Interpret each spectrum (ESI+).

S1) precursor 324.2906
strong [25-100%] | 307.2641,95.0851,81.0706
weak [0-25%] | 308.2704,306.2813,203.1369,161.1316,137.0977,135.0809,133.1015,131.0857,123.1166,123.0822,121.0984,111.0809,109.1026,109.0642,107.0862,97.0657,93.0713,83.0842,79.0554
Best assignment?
Precursor loses NH3 to 307.2641, H2O to 306.2813. Ion C20H38NO2+, likely [M+H]+ of C20H37NO2; structure open. Confidence 0.92. Elutes at 4.8 min.

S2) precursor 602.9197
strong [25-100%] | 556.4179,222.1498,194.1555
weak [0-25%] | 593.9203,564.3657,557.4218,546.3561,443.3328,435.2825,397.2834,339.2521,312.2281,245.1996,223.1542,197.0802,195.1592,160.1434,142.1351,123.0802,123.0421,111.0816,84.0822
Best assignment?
By mass alone: 111.0816 C7H11O+, 84.0822 C5H10N+. Elutes at 4.8 min.

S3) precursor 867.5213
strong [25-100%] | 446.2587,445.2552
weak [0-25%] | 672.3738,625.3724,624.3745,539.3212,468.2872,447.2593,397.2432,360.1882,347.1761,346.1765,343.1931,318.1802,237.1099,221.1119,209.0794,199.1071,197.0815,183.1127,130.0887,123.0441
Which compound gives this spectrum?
Assigned ions: 397.2432 C18H37O9+, 343.1931 C21H27O4+, 237.1099 C11H18NaO4+. Best ion formula, uncertain: C48H76NaO12+. Confidence 0.34. Elutes at 5.0 min.

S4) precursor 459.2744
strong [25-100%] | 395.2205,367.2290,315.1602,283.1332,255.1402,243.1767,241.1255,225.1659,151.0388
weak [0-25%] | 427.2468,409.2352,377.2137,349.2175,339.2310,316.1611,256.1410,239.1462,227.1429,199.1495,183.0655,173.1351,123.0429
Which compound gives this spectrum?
Precursor loses CH4O to 427.2468. Elutes at 5.0 min.

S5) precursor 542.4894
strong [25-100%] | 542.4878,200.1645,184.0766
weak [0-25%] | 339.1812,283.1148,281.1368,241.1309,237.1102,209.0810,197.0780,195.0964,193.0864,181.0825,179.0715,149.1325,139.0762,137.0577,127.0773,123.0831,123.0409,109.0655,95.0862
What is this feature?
By mass alone: 95.0862 C7H11+. Elutes at 5.0 min.

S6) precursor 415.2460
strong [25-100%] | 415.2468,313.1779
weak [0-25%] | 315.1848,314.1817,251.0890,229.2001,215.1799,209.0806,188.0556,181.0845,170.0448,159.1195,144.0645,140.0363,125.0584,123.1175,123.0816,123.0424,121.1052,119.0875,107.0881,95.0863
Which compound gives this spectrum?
Ion C23H36NaO5+, likely [M+Na]+ of C23H36O5; structure open. Another ion of the same compound would help confirm this. Confidence 0.73. Elutes at 5.2 min.

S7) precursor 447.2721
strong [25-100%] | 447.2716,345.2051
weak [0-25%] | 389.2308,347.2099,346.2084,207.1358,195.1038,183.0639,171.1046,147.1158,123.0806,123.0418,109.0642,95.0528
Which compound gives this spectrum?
Best ion formula, uncertain: C24H40NaO6+. Confidence 0.77. Elutes at 5.3 min.
Candidates for C24H40O6 [M+Na]+, with the chance of each: 0.16 CCC(C)C(=O)OC1CC(C)CC2C=CC(C)C(CCC(O)CC(O)CC(=O)O)C21; 0.08 CCC(C)C(=O)OC1CCCC2C=CC(C)C(CCC(O)CC(O)CC(=O)OC)C21; 0.04 CCC(C)C(=O)OC1CC(C)CC2C=CCC(CCC(O)CC(O)CC(=O)OC)C21; 0.72 other

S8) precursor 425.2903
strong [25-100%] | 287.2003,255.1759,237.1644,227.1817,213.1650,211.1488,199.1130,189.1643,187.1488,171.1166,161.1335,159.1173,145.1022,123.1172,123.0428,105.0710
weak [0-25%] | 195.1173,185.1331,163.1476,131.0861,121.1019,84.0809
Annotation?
By mass alone: 161.1335 C12H17+, 159.1173 C12H15+, 145.1022 C11H13+, 131.0861 C10H11+, 123.1172 C9H15+, 121.1019 C9H13+, 105.0710 C8H9+, 84.0809 C5H10N+. Commonly read as 84.0809 (lysine or pipecolate immonium), though other structures fit. Elutes at 5.3 min.

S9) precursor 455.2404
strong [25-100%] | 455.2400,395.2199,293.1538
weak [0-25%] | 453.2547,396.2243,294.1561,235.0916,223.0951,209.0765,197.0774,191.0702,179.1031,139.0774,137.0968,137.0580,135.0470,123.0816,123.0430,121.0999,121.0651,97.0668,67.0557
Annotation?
Precursor loses C2H4O2 to 395.2199. Assigned ions: 395.2199 C23H32NaO4+, 293.1538 C18H22NaO2+, 123.0816 C8H11O+. Best ion formula, uncertain: C25H36NaO6+. Confidence 0.54. Elutes at 5.4 min.

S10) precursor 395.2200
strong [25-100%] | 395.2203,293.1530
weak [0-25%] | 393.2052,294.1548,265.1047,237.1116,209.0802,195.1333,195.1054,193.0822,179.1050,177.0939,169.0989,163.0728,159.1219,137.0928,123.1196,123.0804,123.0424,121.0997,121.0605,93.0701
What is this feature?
Fragment formulas: 179.1050 C9H16NaO2+, 163.0728 C8H12NaO2+, 123.0804 C8H11O+. Best ion formula, uncertain: C23H32NaO4+. Confidence 0.78. Elutes at 5.4 min.
Candidates for C23H32O4 [M+Na]+, with the chance of each: 0.07 CCC(C)C(=O)OC1CCC=C2C=CC(C)C(CCC3CC=CC(=O)O3)C21; 0.03 CCCCC(=O)OC1CCC2C3CC(O)c4cc(O)ccc4C3CCC12C; 0.90 other

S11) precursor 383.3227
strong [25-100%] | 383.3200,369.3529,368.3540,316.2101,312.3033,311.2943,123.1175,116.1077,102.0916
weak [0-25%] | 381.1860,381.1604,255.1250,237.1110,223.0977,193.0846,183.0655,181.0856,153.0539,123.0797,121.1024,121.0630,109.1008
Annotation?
By mass alone: 123.1175 C9H15+, 121.1024 C9H13+. Elutes at 5.5 min.

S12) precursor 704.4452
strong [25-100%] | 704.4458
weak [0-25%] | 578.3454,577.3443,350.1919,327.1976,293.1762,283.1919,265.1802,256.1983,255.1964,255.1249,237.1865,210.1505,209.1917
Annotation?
Best ion formula, uncertain: C36H63N3NaO9+. A better scan would help confirm this. Confidence 0.72. Elutes at 6.0 min.
Candidates for C36H63N3O9 [M+Na]+, with the chance of each: 0.14 Enniatin A, CCC(C)C1C(=O)OC(C(C)C)C(=O)N(C)C(C(C)CC)C(=O)OC(C(C)C)C(=O)N(C)C(C(C)CC)C(=O)OC(C(C)C)C(=O)N1C; 0.07 CCC(C)C1OC(=O)C(C(C)C)N(C)C(=O)C(C(C)CC)OC(=O)C(C(C)C)N(C)C(=O)C(C(C)CC)OC(=O)C(C(C)C)N(C)C1=O; 0.04 Enniatin C, CC(C)CC1C(=O)OC(C(C)C)C(=O)N(C)C(CC(C)C)C(=O)OC(C(C)C)C(=O)N(C)C(CC(C)C)C(=O)OC(C(C)C)C(=O)N1C; 0.75 other

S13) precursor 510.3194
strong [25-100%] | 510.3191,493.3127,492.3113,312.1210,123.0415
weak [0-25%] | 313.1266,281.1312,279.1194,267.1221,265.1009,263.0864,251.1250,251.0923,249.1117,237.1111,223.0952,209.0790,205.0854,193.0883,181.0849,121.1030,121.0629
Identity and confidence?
Precursor loses H2O to 492.3113. Elutes at 6.0 min.

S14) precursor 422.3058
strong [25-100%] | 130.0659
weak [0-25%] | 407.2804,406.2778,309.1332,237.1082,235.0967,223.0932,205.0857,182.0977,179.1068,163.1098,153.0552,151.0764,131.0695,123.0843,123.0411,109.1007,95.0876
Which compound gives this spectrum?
Ion C28H40NO2+, likely [M+H]+ of C28H39NO2; structure open. Confidence 0.86. Elutes at 6.1 min.
Candidates for C28H39NO2 [M+H]+, with the chance of each: 0.08 C=C1CCC2C3(C)CCC(C(C)(C)O)OC3CCC2(C)C1Cc1c[nH]c2ccccc12; 0.05 Paspaline, CC(C)(O)C1CCC2(C)C(CCC3(C)C2CCC2Cc4c([nH]c5ccccc45)C23C)O1; 0.87 other

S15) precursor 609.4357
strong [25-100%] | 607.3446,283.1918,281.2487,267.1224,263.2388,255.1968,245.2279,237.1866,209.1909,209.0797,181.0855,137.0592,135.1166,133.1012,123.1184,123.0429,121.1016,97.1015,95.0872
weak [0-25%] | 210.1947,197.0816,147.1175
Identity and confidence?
By mass alone: 147.1175 C11H15+, 133.1012 C10H13+, 123.1184 C9H15+, 121.1016 C9H13+, 97.1015 C7H13+. Formula candidates: C33H62NaO8+, score 0.18. Elutes at 6.1 min.

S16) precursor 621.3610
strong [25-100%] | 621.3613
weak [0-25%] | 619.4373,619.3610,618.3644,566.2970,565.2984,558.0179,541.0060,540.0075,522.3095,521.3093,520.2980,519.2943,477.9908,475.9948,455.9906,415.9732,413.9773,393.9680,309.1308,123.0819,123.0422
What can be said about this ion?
Precursor loses C4H8 to 565.2984. By mass alone: 123.0819 C8H11O+. Elutes at 6.3 min.

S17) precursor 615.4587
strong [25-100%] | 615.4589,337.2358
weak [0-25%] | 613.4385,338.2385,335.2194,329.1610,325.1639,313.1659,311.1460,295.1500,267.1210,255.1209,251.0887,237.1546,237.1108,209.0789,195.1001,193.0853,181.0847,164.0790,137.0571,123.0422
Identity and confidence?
Best ion formula, uncertain: C36H64NaO6+. Another ion of the same compound would help confirm this. Confidence 0.72. Elutes at 6.5 min.

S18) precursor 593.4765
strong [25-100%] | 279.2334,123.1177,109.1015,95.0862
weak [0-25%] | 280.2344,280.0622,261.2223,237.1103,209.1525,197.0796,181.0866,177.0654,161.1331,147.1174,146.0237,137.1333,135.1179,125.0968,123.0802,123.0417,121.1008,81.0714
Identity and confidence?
Best ion formula, uncertain: C36H65O6+. Confidence 0.76. Elutes at 6.5 min.

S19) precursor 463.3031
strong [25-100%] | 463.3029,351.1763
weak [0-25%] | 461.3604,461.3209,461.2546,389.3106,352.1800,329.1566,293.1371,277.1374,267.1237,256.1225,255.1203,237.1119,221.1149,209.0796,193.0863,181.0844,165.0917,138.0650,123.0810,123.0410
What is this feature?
Not annotated. Elutes at 6.6 min.

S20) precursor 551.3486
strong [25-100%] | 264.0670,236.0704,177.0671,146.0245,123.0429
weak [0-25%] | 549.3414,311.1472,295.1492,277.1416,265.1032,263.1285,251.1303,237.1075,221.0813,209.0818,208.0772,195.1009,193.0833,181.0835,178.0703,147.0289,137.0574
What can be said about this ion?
Not annotated. Elutes at 6.7 min.

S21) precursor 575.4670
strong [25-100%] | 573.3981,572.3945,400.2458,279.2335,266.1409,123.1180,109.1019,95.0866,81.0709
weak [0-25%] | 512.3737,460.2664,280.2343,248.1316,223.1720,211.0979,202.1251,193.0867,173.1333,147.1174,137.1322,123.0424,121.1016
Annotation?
Best ion formula, uncertain: C36H63O5+. A better scan would help confirm this. Confidence 0.76. Elutes at 6.8 min.

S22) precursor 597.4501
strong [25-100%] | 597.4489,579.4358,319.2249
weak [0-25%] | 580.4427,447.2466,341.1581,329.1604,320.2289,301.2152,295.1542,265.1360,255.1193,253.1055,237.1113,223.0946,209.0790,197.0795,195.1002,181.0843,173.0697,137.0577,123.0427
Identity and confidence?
Best ion formula, uncertain: C36H62NaO5+. Another ion of the same compound would help confirm this. Confidence 0.59. Elutes at 6.8 min.

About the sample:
Organism: PlenodomusMeliloti
Instrument: impact HD
Preparation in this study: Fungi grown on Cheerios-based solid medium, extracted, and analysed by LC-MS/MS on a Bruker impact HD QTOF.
Sample: medium: Cheerios-based medium; material: fungal culture extract
Data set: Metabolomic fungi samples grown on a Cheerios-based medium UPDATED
